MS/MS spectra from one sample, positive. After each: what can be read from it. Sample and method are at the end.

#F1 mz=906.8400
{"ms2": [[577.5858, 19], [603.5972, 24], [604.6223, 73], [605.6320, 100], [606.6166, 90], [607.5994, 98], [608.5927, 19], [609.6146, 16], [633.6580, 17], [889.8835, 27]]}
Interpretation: Ion formula C57H110NO6+; adduct and structure open. What was isolated is the M+2 isotope of that ion. Eluted at 28.9 min.

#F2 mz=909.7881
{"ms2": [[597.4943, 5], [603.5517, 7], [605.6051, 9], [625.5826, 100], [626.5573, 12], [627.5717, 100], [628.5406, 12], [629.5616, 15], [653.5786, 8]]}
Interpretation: Ion formula C57H106NaO6+; adduct and structure open. This scan alone may not settle the call. Eluted at 28.9 min.

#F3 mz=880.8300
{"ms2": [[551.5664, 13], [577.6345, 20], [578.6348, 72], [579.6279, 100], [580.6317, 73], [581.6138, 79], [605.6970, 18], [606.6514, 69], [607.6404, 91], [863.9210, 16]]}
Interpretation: Best ion formula, uncertain: C55H110NO6+. This scan alone may not settle the call. Eluted at 28.9 min.

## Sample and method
Instrument: LTQ Velos ETD
Run type: pooled QC
Method: LC-MS/MS lipidomics, positive mode
Project: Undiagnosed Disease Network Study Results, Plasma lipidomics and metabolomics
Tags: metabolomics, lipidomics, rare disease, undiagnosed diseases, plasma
